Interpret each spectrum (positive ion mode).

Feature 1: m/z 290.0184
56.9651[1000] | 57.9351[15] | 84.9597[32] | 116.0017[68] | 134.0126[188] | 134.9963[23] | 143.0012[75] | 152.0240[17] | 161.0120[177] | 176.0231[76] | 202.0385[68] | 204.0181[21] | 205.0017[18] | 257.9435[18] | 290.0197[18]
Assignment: Probably not a sample metabolite as such: calcium adduct ion, CaC8H12NO8+. RT 1.4 min.

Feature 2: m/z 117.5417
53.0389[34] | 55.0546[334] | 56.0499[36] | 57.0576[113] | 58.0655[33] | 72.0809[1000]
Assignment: Formula: undetermined. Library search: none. RT 1.4 min.

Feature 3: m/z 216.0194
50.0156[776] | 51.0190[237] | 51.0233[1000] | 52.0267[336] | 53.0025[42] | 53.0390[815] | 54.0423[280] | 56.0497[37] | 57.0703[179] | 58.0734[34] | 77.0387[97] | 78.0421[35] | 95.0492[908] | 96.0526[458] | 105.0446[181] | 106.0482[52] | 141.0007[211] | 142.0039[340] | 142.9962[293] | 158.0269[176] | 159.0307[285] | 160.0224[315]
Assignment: By mass alone: 77.0387 C6H5+, 51.0233 C4H3+. Formula: undetermined. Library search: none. RT 1.4 min.

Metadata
Organism: Homo sapiens
Mass spectrometer: Q Exactive
Study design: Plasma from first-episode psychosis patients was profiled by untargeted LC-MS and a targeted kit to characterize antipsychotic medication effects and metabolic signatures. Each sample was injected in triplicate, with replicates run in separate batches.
Clinical group: first episode psychosis
Material: plasma
Study: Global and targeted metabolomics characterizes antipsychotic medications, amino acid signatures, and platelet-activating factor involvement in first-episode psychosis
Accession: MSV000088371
